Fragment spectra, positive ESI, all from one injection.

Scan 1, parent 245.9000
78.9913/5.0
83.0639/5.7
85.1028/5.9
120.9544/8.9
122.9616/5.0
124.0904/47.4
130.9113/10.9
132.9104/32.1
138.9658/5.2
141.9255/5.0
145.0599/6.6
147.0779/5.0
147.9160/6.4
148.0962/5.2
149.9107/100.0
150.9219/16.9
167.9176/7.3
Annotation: Likely inorganic or metal-containing ion. Confidence 0.80. RT 2 s.

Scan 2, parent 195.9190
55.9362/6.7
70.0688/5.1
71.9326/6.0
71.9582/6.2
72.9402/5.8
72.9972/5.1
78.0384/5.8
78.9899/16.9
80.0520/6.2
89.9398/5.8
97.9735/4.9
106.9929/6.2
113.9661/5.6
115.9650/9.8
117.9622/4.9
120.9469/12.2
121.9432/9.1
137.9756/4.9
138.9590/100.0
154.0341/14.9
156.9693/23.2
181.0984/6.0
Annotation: Likely inorganic or metal-containing ion. Confidence 0.65. RT 24 s.

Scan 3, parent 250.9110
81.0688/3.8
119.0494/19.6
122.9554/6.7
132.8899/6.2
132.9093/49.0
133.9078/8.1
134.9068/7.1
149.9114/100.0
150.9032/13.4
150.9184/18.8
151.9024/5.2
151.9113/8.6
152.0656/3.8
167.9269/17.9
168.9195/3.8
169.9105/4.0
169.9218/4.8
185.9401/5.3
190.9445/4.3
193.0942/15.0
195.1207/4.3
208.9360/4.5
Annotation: Likely inorganic or metal-containing ion. Confidence 0.80. RT 29 s.

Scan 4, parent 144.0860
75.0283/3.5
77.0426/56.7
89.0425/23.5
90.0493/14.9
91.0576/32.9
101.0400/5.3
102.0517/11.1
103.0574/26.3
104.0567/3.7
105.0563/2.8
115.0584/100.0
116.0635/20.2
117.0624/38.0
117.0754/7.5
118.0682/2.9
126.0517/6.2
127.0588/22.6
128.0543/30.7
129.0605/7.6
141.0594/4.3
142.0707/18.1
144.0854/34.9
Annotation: Ion formula probably C7H14NS+. A better scan would help confirm this. Confidence 0.87. RT 48 s.
Fragment ions: 77.0426 = C3H9S+; 89.0425 = C4H9S+; 91.0576 = C4H11S+; 103.0574 = C5H11S+; 115.0584 = C6H11S+; 144.0854 = C7H14NS+ (precursor)

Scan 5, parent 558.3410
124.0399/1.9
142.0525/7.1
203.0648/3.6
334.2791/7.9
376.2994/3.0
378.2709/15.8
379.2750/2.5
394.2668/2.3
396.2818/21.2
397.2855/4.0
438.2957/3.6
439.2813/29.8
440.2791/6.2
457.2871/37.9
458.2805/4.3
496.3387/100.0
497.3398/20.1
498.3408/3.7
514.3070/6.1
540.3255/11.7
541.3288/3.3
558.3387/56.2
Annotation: C30H49NNaO7+; most likely C30H49NO7 as [M+Na]+. No structure assigned. Class: Steroids and steroid derivatives. Confidence 0.75. RT 85 s.
Fragment ions: 439.2813 = C26H40NaO4+; 496.3387 = C29H47NNaO4+; 558.3387 = C30H49NNaO7+ (precursor)

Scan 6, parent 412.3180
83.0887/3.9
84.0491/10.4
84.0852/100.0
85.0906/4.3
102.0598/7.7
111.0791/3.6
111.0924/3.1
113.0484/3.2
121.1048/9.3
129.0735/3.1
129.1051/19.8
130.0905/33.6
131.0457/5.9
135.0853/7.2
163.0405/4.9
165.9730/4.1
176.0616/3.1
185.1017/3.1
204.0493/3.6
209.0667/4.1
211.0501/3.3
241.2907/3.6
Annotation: Ion formula probably C22H42N3O4+. Some main peaks are unassigned, so the spectrum may be mixed. RT 119 s.

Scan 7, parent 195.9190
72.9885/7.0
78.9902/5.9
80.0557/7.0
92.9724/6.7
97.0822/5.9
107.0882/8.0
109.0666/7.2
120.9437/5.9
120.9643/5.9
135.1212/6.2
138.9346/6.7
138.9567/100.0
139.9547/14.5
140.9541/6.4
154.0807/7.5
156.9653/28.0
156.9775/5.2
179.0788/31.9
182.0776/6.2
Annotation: Likely inorganic or metal-containing ion. Confidence 0.80. RT 197 s.

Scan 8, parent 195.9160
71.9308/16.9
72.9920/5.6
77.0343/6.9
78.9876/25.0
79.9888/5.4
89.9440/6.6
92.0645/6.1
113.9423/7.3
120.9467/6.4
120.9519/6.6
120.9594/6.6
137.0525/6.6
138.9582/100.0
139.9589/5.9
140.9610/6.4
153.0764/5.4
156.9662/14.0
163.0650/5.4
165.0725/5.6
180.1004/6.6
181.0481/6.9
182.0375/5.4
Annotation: Likely inorganic or metal-containing ion. Confidence 0.65. RT 222 s.

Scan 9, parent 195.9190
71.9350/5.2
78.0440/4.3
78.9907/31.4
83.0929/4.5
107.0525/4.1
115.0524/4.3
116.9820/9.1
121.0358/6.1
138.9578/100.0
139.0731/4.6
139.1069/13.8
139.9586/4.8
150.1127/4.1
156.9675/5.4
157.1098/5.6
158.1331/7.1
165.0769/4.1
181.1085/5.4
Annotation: Likely inorganic or metal-containing ion. A better scan would help confirm this. Confidence 0.72. RT 245 s.

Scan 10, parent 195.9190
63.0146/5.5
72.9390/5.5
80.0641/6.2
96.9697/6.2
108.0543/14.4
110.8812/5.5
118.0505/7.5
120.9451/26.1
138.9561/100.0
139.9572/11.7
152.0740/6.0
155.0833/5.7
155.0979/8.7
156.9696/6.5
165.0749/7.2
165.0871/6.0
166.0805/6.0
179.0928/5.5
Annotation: Likely inorganic or metal-containing ion. Confidence 0.80. RT 280 s.

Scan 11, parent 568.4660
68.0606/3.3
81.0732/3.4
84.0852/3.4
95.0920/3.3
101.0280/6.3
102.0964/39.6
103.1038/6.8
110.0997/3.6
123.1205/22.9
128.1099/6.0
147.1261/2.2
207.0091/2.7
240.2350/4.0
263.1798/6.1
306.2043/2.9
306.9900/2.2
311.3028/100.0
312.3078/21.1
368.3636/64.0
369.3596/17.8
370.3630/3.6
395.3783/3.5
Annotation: Ion formula probably C33H62NO6+. A better scan would help confirm this. Some main peaks are unassigned, so the spectrum may be mixed. RT 283 s.

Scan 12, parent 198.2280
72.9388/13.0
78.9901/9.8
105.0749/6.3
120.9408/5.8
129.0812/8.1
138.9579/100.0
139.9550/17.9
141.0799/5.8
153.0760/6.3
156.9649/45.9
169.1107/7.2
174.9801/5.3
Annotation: Likely inorganic or metal-containing ion. Confidence 0.80. RT 418 s.

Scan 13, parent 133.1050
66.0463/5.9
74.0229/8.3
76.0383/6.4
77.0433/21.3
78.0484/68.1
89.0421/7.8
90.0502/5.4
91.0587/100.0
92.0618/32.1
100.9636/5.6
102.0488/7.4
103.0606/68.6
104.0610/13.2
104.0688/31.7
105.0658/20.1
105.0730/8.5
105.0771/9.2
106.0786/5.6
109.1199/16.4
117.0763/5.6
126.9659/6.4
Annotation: Composition C7H17S+; not identified further. A better scan would help confirm this. RT 490 s.

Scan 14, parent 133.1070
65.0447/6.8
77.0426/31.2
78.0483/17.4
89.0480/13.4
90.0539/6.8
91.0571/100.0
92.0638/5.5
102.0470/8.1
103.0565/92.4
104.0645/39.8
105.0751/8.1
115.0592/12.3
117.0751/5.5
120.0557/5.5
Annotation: Ion formula probably C7H17S+. A better scan would help confirm this. Confidence 0.75. RT 491 s.
Fragment ions: 77.0426 = C3H9S+; 91.0571 = C4H11S+
Possible structures for C7H16S [M+H]+ (probability): 1-ethyl-1-methylthiolane, CCS1(C)CCCC1: 15%; not listed: 85%

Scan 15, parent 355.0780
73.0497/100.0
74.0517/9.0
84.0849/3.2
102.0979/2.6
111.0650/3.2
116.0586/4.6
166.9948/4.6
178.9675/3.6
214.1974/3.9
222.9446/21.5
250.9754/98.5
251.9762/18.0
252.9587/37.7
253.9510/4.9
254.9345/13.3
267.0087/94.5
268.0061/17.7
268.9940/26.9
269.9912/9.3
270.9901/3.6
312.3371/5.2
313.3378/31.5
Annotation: Likely inorganic or metal-containing ion. A better scan would help confirm this. Confidence 0.70. RT 798 s.

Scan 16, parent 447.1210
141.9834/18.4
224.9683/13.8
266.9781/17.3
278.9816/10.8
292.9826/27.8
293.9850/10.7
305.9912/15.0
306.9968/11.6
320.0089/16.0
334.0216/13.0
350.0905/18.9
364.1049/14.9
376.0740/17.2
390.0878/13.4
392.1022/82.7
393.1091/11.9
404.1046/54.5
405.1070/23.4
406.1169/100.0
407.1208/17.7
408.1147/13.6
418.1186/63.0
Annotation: Likely iron adduct ion: FeC17H31N2O6S+. Confidence 0.58. RT 933 s.
